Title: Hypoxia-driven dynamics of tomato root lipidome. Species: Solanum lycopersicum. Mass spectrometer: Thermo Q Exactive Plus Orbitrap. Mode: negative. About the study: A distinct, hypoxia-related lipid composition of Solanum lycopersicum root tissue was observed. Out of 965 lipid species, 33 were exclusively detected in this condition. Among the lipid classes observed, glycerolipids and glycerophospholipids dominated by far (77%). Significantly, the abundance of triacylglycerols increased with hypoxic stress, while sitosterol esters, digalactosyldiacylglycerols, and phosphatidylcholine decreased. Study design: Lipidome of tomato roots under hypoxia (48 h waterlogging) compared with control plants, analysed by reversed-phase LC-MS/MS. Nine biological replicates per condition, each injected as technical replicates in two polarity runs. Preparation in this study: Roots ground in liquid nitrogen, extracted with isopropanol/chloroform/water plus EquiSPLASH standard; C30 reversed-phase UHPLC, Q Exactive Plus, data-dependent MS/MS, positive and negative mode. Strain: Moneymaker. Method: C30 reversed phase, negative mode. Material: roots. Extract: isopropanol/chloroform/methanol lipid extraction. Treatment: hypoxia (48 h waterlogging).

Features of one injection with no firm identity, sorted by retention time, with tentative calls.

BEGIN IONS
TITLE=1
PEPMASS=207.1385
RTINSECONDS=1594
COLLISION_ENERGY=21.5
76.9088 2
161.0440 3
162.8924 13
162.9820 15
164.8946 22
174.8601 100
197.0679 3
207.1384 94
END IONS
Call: Tentative composition C13H19O2-. May be an in-source fragment. Some main peaks are unassigned, so the spectrum may be mixed. The spectrum may be mixed.

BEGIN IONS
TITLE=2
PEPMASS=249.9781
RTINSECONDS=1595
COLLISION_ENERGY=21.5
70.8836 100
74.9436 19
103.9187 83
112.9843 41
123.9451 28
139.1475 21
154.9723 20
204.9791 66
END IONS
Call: Reads as inorganic or metal-containing ion.

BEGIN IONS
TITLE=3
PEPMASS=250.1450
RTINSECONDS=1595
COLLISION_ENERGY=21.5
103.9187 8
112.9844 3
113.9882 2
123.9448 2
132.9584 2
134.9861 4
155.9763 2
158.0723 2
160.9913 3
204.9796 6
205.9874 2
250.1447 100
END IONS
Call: Reads as inorganic or metal-containing ion. The spectrum may be mixed.

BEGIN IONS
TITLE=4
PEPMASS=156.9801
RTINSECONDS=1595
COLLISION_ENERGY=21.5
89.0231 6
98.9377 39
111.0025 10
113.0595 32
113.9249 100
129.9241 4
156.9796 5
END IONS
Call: Reads as inorganic or metal-containing ion. The spectrum may be mixed.

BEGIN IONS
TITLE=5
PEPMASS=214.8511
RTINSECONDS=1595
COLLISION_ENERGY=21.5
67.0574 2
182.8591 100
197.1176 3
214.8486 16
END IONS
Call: Reads as inorganic or metal-containing ion. A better scan would help confirm this. The spectrum may be mixed.

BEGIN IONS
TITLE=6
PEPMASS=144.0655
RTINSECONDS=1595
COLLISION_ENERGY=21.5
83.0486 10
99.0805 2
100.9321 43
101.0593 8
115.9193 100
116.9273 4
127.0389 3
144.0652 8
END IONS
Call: Reads as inorganic or metal-containing ion.

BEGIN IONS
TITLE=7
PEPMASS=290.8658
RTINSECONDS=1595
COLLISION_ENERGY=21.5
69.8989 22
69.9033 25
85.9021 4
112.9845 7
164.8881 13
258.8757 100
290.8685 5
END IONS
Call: Reads as inorganic or metal-containing ion.

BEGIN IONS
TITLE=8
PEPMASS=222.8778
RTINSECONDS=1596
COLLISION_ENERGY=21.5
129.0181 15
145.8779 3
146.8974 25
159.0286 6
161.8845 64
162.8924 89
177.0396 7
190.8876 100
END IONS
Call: Reads as inorganic or metal-containing ion.
